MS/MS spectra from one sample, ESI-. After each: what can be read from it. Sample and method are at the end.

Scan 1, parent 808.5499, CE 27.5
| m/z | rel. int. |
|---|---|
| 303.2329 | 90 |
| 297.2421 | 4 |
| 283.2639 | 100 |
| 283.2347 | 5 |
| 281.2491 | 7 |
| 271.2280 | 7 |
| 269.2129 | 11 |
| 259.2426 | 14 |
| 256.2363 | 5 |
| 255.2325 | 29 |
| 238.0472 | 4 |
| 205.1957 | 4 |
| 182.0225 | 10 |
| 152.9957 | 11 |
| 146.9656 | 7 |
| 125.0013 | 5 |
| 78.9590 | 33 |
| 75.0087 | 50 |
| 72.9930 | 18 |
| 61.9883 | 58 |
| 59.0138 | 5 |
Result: Best ion formula, uncertain: C45H79NO9P-. Confidence 0.55.
Assigned peaks: 59.0138 C2H3O2- | 72.9930 C2HO3- | 75.0087 C2H3O3- | 78.9590 O3P- | 125.0013 C2H6O4P- | 182.0225 C4H9NO5P- | 205.1957 C15H25- | 259.2426 C19H31- | 269.2129 C16H29O3- | 271.2280 C16H31O3- | 281.2491 C18H33O2- | 283.2639 C18H35O2- | 303.2329 C20H31O2-

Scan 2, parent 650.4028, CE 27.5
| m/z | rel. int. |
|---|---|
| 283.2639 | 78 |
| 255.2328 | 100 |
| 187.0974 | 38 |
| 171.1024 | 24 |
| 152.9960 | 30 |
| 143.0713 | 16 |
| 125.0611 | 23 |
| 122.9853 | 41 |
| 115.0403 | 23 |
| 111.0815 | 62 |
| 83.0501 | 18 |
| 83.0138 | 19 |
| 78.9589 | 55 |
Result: Tentatively the lipid PC 24:1;O2 (C32H62NO10P, [M-H]-). Confidence 0.70.
Assigned peaks: 78.9589 O3P- | 83.0138 C4H3O2- | 83.0501 C5H7O- | 111.0815 C7H11O- | 115.0403 C5H7O3- | 122.9853 C2H4O4P- | 125.0611 C7H9O2- | 143.0713 C7H11O3- | 171.1024 C9H15O3- | 187.0974 C9H15O4- | 283.2639 C18H35O2-

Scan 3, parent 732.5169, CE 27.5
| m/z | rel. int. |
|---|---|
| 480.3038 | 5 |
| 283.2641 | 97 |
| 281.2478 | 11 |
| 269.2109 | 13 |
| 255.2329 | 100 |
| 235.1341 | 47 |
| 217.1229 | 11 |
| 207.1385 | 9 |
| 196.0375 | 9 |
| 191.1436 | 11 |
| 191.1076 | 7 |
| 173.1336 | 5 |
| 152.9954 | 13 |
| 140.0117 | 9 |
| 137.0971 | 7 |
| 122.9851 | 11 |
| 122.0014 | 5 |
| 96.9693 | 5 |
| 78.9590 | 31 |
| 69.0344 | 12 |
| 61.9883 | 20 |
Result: Ranked ion formulas (unconfirmed): C39H75NO9P- (93% of fragment height). Under C39H75NO9P-: peaks explained: 283.2641 C18H35O2-, 281.2478 C18H33O2-, 235.1341 C14H19O3-, 217.1229 C14H17O2-, 207.1385 C13H19O2-, 196.0375 C5H11NO5P-, 191.1436 C13H19O-, 191.1076 C12H15O2-, 173.1336 C13H17-, 140.0117 C2H7NO4P-, 137.0971 C9H13O-, 122.9851 C2H4O4P-, 122.0014 C2H5NO3P-, 96.9693 H2O4P-, 78.9590 O3P-, 69.0344 C4H5O-.

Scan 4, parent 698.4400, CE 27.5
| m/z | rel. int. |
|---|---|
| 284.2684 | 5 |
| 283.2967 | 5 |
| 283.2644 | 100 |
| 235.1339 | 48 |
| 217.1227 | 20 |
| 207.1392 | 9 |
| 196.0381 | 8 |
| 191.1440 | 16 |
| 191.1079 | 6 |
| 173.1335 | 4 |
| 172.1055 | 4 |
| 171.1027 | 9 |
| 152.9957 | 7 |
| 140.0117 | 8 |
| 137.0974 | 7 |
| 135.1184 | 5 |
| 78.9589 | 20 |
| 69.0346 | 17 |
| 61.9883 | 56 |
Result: Best ion formula, uncertain: C37H65NO9P-. Confidence 0.56.
Assigned peaks: 69.0346 C4H5O- | 78.9589 O3P- | 135.1184 C10H15- | 137.0974 C9H13O- | 140.0117 C2H7NO4P- | 171.1027 C9H15O3- | 173.1335 C13H17- | 191.1079 C12H15O2- | 191.1440 C13H19O- | 196.0381 C5H11NO5P- | 207.1392 C13H19O2- | 217.1227 C14H17O2- | 235.1339 C14H19O3- | 283.2644 C18H35O2-

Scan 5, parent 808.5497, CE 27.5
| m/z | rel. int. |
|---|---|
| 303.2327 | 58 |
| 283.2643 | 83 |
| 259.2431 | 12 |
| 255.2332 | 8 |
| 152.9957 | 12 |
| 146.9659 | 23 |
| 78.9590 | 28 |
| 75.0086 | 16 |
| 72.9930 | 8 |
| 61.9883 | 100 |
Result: Best ion formula, uncertain: C45H79NO9P-. Confidence 0.55.
Assigned peaks: 72.9930 C2HO3- | 75.0086 C2H3O3- | 78.9590 O3P- | 259.2431 C19H31- | 283.2643 C18H35O2- | 303.2327 C20H31O2-

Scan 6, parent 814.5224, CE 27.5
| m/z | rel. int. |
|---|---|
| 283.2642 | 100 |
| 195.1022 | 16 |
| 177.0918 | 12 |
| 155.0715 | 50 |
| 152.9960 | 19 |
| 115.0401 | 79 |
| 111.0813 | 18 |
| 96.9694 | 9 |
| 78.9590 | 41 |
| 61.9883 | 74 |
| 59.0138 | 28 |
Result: Best ion formula, uncertain: C43H77NO11P-. Class: Glycerophospholipids. Confidence 0.67.
Assigned peaks: 59.0138 C2H3O2- | 78.9590 O3P- | 96.9694 H2O4P- | 111.0813 C7H11O- | 115.0401 C5H7O3- | 155.0715 C8H11O3- | 177.0918 C11H13O2- | 195.1022 C11H15O3- | 283.2642 C18H35O2-

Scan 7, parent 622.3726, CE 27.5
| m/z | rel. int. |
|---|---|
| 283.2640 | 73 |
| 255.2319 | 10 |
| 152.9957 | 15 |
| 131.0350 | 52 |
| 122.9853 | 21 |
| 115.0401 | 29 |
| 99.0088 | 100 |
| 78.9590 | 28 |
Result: Tentatively the lipid PC 22:1;O2 (C30H58NO10P, [M-H]-). Confidence 0.53.
Assigned peaks: 78.9590 O3P- | 99.0088 C4H3O3- | 115.0401 C5H7O3- | 122.9853 C2H4O4P- | 131.0350 C5H7O4- | 283.2640 C18H35O2-

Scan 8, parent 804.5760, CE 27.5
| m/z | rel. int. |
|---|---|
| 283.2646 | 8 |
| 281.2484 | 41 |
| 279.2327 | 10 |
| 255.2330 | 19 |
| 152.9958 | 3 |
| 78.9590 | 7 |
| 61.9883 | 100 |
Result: The ion is C43H83NO10P-. Class: Glycerophospholipids. A better scan would help confirm this. Confidence 0.96.
Assigned peaks: 78.9590 O3P- | 279.2327 C18H31O2- | 281.2484 C18H33O2- | 283.2646 C18H35O2-

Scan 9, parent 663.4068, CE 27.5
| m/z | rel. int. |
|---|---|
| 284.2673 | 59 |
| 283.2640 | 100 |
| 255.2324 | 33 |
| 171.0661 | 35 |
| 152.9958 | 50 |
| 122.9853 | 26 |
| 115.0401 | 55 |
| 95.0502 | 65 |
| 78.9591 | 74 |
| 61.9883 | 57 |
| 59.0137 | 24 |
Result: Unassigned.

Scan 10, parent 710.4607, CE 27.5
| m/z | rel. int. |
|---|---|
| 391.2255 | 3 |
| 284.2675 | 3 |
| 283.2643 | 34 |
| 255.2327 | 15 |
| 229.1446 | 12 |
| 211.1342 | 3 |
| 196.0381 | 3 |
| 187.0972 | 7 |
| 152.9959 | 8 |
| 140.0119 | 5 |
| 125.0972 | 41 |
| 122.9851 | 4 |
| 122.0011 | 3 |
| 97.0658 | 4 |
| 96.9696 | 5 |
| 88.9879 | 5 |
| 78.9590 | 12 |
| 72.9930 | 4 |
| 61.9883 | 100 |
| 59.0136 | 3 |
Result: Ranked ion formulas (unconfirmed): C35H69NO11P- (97% of fragment height). Under C35H69NO11P-: fragments: 283.2643 C18H35O2-, 229.1446 C12H21O4-, 187.0972 C9H15O4-, 140.0119 C2H7NO4P-, 125.0972 C8H13O-, 97.0658 C6H9O-, 96.9696 H2O4P-, 88.9879 C2HO4-, 78.9590 O3P-.

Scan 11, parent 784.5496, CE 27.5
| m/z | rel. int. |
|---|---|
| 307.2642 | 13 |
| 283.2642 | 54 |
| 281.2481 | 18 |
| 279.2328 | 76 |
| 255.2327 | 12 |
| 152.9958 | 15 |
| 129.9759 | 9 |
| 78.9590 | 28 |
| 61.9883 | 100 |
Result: Best ion formula, uncertain: C43H79NO9P-. Class: Glycerophospholipids. Confidence 0.70.
Assigned peaks: 78.9590 O3P- | 279.2328 C18H31O2- | 281.2481 C18H33O2- | 283.2642 C18H35O2- | 307.2642 C20H35O2-

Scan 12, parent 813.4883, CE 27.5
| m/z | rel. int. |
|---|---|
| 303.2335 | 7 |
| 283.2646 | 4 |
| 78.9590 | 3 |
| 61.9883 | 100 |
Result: Best ion formula, uncertain: C41H73F3O10P-. Another ion of the same compound would help confirm this. Much of the strong signal is not assigned to this ion.

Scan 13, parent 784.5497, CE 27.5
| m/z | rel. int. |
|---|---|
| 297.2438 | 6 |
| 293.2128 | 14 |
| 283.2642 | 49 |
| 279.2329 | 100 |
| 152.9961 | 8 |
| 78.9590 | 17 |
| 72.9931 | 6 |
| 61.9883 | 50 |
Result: Best ion formula, uncertain: C43H79NO9P-. Class: Glycerophospholipids. Confidence 0.70.
Assigned peaks: 72.9931 C2HO3- | 78.9590 O3P- | 279.2329 C18H31O2- | 283.2642 C18H35O2- | 293.2128 C18H29O3- | 297.2438 C18H33O3-

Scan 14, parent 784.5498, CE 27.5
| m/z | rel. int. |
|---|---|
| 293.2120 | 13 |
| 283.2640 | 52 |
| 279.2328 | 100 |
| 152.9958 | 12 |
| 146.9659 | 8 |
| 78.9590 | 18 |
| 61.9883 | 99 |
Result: Best ion formula, uncertain: C43H79NO9P-. Class: Glycerophospholipids. Confidence 0.70.
Assigned peaks: 78.9590 O3P- | 279.2328 C18H31O2- | 283.2640 C18H35O2- | 293.2120 C18H29O3-

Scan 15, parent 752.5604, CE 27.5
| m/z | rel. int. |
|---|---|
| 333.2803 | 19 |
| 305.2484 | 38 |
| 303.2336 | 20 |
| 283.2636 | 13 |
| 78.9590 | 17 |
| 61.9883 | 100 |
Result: Best ion formula, uncertain: C43H79NO7P-. Class: Glycerophospholipids. Confidence 0.74.
Assigned peaks: 78.9590 O3P- | 283.2636 C18H35O2- | 303.2336 C20H31O2- | 305.2484 C20H33O2- | 333.2803 C22H37O2-

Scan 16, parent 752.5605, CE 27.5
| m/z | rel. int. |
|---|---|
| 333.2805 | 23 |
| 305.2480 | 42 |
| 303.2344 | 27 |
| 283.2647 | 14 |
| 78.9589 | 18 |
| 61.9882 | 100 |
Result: Best ion formula, uncertain: C43H79NO7P-. Class: Glycerophospholipids. Confidence 0.74.
Assigned peaks: 78.9589 O3P- | 283.2647 C18H35O2- | 305.2480 C20H33O2- | 333.2805 C22H37O2-

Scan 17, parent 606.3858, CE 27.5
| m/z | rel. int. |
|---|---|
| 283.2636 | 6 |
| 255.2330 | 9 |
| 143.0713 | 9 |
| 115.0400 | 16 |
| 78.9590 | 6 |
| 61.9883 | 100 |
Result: No confident match or formula.

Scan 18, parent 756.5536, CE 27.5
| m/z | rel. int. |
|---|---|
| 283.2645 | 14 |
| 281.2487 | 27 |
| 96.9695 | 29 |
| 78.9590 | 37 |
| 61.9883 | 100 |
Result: Ranked ion formulas (unconfirmed): C42H79NO8P- (100% of fragment height). Under C42H79NO8P-: fragment formulas: 283.2645 C18H35O2-, 281.2487 C18H33O2-, 96.9695 H2O4P-, 78.9590 O3P-.

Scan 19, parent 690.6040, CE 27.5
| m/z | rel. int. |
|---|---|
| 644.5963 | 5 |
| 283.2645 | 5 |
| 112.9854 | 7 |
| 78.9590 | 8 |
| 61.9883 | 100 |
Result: Best ion formula, uncertain: C43H80NO5-. Class: Sphingolipids. Another ion of the same compound would help confirm this. Confidence 0.89.
Assigned peaks: 283.2645 C18H35O2-

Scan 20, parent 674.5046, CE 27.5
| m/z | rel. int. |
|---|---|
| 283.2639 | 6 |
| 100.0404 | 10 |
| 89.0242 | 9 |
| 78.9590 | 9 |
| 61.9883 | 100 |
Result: Ranked ion formulas (unconfirmed): C37H74NO5P2- (100% of fragment height).

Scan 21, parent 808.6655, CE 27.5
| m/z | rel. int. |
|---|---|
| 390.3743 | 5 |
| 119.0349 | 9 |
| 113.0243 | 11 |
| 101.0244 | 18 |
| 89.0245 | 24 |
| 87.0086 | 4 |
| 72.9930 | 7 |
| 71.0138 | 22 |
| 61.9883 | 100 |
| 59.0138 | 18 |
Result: Best ion formula, uncertain: C48H90NO8-. Confidence 0.88.
Assigned peaks: 59.0138 C2H3O2- | 71.0138 C3H3O2- | 72.9930 C2HO3- | 89.0245 C3H5O3- | 101.0244 C4H5O3- | 113.0243 C5H5O3- | 119.0349 C4H7O4- | 390.3743 C26H48NO-

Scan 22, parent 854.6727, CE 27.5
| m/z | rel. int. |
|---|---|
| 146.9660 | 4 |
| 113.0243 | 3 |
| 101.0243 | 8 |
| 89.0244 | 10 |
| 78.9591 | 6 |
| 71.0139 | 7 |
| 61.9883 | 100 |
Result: Best ion formula, uncertain: C49H92NO10-. Confidence 0.79.
Assigned peaks: 71.0139 C3H3O2- | 89.0244 C3H5O3- | 101.0243 C4H5O3-
